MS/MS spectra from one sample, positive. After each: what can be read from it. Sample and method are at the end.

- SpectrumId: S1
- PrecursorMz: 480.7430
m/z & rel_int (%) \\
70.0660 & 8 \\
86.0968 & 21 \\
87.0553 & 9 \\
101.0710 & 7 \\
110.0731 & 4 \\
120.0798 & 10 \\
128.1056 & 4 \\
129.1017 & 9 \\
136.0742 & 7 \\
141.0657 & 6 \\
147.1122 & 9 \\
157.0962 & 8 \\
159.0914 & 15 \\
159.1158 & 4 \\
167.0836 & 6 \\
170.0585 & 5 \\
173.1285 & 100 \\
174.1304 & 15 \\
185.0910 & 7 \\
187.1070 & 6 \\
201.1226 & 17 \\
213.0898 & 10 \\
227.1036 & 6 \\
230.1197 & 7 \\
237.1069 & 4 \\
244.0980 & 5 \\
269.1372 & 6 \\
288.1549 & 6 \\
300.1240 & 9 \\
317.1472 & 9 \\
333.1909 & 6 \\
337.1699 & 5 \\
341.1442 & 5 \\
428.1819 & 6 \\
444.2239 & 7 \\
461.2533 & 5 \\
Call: Low-mass fragments fit 173.1285 C8H17N2O2+, 159.0914 C10H11N2+, 129.1017 C6H13N2O+, 87.0553 C3H7N2O+, 86.0968 C5H12N+. Commonly read as 159.0914 (tryptophan immonium), 86.0968 (leucine or isoleucine immonium), though other structures fit. RT = 3.1 min

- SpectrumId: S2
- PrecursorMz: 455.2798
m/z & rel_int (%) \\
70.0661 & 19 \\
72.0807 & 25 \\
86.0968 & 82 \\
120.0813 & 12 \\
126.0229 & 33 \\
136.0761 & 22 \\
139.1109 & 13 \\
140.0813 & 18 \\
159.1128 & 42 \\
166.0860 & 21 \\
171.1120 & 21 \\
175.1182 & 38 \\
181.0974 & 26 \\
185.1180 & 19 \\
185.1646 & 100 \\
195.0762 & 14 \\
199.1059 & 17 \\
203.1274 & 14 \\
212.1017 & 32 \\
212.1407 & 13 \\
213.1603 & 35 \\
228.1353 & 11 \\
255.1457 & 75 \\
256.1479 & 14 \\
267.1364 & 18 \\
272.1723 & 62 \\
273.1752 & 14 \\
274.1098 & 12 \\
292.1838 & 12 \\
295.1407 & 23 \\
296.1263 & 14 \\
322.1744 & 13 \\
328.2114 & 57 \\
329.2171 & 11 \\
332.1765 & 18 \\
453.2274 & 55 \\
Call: Low-mass fragments fit 159.1128 C7H15N2O2+, 136.0761 C8H10NO+, 120.0813 C8H10N+, 86.0968 C5H12N+, 72.0807 C4H10N+. Commonly read as 136.0761 (tyrosine immonium), 86.0968 (leucine or isoleucine immonium), though other structures fit. RT = 3.1 min

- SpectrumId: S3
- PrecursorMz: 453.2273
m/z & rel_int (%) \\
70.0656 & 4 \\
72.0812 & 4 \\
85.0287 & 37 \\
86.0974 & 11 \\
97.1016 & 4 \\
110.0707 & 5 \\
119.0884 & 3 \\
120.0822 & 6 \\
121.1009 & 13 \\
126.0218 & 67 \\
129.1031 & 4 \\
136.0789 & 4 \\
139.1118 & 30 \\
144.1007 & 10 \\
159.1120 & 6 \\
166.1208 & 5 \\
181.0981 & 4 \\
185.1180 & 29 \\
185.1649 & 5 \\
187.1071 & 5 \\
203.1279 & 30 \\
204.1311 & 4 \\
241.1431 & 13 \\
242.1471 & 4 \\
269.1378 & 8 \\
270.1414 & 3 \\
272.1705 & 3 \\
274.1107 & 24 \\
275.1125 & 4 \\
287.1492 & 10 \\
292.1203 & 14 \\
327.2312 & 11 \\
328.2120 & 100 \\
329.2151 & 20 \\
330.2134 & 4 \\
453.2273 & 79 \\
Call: Likely formula C19H36N2O8S ([M+H]+, ion C19H37N2O8S+). RT = 3.2 min.
Structure candidates for C19H36N2O8S [M+H]+, most likely first: C[N+](C)(C)CC(CC(=O)[O-])OC(=O)CCCCCCCCC(=O)NCCS(=O)(=O)O (in silico), p=0.21 | not listed, p=0.79

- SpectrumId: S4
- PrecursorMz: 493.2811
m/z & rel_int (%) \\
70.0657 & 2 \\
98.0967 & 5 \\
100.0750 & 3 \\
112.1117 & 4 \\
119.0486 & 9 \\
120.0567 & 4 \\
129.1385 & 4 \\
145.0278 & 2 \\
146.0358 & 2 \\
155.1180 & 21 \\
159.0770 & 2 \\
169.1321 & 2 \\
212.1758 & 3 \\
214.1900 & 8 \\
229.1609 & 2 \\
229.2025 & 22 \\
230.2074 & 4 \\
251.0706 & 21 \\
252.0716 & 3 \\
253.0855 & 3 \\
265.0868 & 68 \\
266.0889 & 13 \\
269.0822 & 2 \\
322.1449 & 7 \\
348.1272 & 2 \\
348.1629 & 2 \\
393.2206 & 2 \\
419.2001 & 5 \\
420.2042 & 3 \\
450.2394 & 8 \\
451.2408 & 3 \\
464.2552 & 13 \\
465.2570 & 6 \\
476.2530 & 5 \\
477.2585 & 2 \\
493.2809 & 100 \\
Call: Tentatively O=C1C2c3cc(ccc3OC2c2ccc(O)cc2)C2CC(O)=NCCCN1CCCCNCCCN2 or a related isomer (C28H36N4O4, [M+H]+). RT = 3.2 min.
Structure candidates for C28H36N4O4 [M+H]+, most likely first: O=C1C2c3cc(ccc3OC2c2ccc(O)cc2)C2CC(O)=NCCCN1CCCCNCCCN2, p=0.35 | O=C1CC2NCCCNCCCCN(CCCN1)C(=O)C=Cc1ccc(O)c(c1)Oc1ccc2cc1, p=0.12 | O=C1CC2NCCCNCCCCN(CCCN1)C(=O)C1c3c(cccc32)OC1c1ccc(O)cc1, p=0.11 | O=C1CC2NCCCCNCCCN(CCCN1)C(=O)C1c3cc2ccc3OC1c1ccc(O)cc1, p=0.06 | not listed, p=0.36

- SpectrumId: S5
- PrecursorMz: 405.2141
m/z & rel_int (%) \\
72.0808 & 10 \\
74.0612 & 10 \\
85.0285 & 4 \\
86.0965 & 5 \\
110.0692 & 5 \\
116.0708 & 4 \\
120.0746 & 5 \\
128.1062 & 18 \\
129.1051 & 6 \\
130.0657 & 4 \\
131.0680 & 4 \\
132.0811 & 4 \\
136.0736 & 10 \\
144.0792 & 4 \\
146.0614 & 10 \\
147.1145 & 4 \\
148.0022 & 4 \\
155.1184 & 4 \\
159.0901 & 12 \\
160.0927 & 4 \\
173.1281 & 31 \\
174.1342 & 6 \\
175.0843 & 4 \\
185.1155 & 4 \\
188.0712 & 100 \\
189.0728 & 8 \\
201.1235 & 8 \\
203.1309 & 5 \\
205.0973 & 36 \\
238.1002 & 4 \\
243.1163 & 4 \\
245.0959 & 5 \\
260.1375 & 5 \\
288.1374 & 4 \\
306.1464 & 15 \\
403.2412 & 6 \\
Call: [M+H]+ of C20H28N4O5; probably CC(C)C(N)C(=O)NC(C(=O)NC(Cc1c[nH]c2ccccc12)C(=O)O)C(C)O or a near isomer. RT = 3.2 min.
Structure candidates for C20H28N4O5 [M+H]+, most likely first: CC(C)C(N)C(=O)NC(C(=O)NC(Cc1c[nH]c2ccccc12)C(=O)O)C(C)O, p=0.72 | not listed, p=0.28

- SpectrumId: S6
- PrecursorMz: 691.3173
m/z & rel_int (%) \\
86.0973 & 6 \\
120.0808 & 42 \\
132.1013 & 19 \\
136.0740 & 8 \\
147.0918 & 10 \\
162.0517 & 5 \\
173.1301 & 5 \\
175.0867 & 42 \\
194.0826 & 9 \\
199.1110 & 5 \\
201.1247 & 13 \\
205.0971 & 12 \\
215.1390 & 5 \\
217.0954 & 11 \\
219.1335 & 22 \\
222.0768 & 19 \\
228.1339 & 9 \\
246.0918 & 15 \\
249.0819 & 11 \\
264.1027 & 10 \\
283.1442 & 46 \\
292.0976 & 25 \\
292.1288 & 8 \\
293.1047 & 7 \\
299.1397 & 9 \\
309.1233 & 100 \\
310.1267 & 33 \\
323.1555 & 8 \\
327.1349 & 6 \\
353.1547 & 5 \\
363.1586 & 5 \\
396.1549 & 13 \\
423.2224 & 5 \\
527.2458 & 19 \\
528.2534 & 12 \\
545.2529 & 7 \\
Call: Fragments: 309.1233 C18H17N2O3+, 283.1442 C17H19N2O2+. Tentative composition C33H47N4O12+. RT = 3.3 min

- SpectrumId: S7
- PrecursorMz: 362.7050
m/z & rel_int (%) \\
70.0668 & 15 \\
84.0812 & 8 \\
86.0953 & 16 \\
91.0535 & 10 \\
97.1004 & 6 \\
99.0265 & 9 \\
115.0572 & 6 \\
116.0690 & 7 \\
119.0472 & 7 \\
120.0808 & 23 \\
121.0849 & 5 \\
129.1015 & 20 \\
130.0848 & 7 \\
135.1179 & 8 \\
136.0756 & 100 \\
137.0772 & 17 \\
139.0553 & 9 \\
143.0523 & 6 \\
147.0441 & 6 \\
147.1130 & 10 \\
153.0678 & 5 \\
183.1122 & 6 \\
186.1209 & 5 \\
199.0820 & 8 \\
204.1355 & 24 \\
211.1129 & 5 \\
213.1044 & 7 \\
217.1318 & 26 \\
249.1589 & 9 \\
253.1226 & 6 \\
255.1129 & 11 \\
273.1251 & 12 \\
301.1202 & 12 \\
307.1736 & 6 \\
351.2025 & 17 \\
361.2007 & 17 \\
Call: Low-mass fragments fit 147.1130 C6H15N2O2+, 136.0756 C8H10NO+, 120.0808 C8H10N+, 84.0812 C5H10N+. Commonly read as 136.0756 (tyrosine immonium), 120.0808 (phenylalanine immonium), though other structures fit. RT = 3.3 min

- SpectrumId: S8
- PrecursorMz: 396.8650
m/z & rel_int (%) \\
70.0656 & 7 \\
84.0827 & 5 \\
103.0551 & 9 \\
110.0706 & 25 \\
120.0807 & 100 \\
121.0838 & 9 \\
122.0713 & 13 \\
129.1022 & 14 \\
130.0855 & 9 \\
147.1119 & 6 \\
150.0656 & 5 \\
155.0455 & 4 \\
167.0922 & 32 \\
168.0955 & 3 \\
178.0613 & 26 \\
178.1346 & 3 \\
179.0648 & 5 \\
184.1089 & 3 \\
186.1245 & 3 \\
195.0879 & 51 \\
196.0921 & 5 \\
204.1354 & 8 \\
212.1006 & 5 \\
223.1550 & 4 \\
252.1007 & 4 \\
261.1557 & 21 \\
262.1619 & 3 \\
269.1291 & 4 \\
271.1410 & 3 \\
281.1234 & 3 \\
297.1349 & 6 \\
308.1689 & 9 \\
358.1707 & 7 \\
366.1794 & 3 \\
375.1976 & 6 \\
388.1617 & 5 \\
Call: Low-mass fragments fit 129.1022 C6H13N2O+, 122.0713 C6H8N3+, 120.0807 C8H10N+, 70.0656 C4H8N+. Commonly read as 120.0807 (phenylalanine immonium), though other structures fit. RT = 3.4 min

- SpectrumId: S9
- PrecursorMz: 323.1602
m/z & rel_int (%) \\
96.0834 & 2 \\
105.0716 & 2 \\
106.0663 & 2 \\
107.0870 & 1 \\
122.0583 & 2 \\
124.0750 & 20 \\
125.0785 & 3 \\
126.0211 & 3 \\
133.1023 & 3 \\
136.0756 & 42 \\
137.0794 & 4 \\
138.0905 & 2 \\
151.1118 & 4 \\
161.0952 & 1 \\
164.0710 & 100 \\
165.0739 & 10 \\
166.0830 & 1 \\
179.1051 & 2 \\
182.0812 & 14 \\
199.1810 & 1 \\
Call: Tentative composition C16H23N2O5+. RT = 3.4 min

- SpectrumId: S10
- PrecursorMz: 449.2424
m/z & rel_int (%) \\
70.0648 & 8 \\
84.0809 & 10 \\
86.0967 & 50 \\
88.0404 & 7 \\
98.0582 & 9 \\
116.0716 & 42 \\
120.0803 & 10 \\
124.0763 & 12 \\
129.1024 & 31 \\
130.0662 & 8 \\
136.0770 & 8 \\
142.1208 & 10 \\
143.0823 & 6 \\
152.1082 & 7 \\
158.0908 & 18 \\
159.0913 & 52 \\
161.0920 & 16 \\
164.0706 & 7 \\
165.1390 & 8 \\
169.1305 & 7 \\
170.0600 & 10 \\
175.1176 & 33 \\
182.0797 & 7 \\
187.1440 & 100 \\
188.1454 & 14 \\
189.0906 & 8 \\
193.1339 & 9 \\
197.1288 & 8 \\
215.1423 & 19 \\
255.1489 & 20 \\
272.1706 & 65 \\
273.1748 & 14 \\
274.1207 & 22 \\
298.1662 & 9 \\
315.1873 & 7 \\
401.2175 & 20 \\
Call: Low-mass fragments fit 161.0920 C6H13N2O3+, 159.0913 C10H11N2+, 129.1024 C6H13N2O+, 86.0967 C5H12N+, 84.0809 C5H10N+. Commonly read as 159.0913 (tryptophan immonium), 86.0967 (leucine or isoleucine immonium), though other structures fit. RT = 3.4 min

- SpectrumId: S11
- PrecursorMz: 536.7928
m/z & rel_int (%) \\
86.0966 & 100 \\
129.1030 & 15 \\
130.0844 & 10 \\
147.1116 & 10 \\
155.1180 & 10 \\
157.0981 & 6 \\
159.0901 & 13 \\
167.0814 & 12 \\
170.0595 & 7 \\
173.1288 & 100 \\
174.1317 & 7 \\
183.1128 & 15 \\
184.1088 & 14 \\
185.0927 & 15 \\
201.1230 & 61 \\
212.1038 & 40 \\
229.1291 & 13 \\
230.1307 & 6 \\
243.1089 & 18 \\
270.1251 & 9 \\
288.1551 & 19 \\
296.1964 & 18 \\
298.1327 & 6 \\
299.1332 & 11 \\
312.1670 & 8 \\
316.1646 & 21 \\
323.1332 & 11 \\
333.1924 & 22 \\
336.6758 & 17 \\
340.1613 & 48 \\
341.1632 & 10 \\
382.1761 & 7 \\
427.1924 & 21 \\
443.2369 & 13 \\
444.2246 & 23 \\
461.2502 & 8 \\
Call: Low-mass fragments fit 173.1288 C8H17N2O2+, 167.0814 C8H11N2O2+, 155.1180 C8H15N2O+, 86.0966 C5H12N+. Commonly read as 86.0966 (leucine or isoleucine immonium), though other structures fit. RT = 3.4 min

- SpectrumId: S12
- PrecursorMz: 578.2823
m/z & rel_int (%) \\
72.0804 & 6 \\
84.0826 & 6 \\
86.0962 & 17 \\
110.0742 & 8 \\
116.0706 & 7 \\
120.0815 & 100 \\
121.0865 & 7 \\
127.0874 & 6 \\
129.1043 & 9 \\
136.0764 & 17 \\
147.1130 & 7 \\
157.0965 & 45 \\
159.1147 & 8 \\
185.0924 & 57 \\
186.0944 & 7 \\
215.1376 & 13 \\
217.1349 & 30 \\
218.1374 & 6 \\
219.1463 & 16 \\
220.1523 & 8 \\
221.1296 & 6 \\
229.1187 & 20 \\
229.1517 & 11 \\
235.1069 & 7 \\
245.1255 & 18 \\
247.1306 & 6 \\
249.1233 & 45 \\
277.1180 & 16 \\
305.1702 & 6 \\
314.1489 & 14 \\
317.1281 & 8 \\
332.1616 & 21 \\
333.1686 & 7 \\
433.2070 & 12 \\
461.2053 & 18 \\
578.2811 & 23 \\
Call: Main product ions: 249.1233 C13H17N2O3+, 229.1187 C10H17N2O4+, 185.0924 C8H13N2O3+, 157.0965 C7H13N2O2+, 120.0815 C8H10N+, 86.0962 C5H12N+. Tentative composition C27H40N5O9+. RT = 3.5 min

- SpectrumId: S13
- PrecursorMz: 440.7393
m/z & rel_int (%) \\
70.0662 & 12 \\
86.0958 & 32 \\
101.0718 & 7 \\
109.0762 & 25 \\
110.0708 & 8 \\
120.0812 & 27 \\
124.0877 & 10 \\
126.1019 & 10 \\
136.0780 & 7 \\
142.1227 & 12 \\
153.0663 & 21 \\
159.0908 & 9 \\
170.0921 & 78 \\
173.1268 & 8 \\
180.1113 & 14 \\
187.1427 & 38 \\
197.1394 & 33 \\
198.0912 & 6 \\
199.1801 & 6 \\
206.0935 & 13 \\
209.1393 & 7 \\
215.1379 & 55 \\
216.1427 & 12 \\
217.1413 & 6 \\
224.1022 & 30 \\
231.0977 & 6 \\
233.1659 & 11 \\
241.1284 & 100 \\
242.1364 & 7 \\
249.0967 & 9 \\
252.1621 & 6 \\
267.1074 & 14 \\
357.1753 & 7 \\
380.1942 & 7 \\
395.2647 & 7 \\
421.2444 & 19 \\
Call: Low-mass fragments fit 170.0921 C7H12N3O2+, 153.0663 C7H9N2O2+, 142.1227 C8H16NO+, 120.0812 C8H10N+, 109.0762 C6H9N2+. Commonly read as 120.0812 (phenylalanine immonium), though other structures fit. RT = 3.5 min

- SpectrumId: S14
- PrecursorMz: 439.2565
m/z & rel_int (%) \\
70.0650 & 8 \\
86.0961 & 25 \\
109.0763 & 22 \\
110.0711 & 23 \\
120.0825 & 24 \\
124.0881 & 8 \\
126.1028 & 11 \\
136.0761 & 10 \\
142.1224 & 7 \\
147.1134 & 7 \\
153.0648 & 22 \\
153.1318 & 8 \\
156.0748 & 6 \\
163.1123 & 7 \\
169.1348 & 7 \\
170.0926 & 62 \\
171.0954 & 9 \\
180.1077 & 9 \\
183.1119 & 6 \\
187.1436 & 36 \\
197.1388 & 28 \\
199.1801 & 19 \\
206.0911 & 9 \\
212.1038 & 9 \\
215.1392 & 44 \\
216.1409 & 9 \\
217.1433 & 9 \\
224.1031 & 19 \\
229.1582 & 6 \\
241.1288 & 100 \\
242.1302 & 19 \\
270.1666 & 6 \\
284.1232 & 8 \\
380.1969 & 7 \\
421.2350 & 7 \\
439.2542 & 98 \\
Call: Likely formula C21H34N4O6 ([M+H]+, ion C21H35N4O6+). RT = 3.5 min

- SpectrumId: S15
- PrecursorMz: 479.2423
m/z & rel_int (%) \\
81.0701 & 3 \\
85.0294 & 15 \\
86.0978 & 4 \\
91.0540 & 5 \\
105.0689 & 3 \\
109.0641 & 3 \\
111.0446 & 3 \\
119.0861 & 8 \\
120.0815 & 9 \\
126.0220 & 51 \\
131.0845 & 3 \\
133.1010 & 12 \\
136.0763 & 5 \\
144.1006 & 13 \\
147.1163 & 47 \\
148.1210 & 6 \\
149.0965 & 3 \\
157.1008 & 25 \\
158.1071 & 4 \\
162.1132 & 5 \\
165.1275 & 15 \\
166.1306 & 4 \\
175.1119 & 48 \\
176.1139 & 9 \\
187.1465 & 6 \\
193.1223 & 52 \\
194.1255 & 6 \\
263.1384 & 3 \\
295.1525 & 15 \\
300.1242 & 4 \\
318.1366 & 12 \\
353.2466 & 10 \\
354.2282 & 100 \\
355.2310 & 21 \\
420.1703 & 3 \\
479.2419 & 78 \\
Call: Low-mass fragments fit 165.1275 C11H17O+, 157.1008 C12H13+, 133.1010 C10H13+, 91.0540 C7H7+. RT = 3.6 min

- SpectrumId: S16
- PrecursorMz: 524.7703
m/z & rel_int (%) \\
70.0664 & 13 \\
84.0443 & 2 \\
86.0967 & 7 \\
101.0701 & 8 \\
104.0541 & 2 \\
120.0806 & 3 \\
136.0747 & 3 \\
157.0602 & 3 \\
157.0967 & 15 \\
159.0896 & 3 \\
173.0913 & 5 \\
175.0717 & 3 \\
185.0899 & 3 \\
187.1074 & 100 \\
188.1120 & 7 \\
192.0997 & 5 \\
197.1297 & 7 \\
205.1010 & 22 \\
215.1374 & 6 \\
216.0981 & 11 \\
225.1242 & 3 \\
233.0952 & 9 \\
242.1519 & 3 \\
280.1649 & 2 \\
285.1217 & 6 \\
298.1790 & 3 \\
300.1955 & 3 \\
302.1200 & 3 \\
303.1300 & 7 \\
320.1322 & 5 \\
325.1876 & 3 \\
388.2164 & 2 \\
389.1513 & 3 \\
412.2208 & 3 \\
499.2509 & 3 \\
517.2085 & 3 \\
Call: Low-mass fragments fit 157.0967 C7H13N2O2+, 86.0967 C5H12N+. RT = 3.6 min

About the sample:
Organism: Acinonyx jubatus
MS platform: maXis
This injection: material: feces; treatment: diet transition phase 2; method: C18 UHPLC, maXis Q-TOF, positive mode; extract: 50% methanol
Title: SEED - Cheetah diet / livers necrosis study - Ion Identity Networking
Tags: cheetah, liver, diet, food, fecal
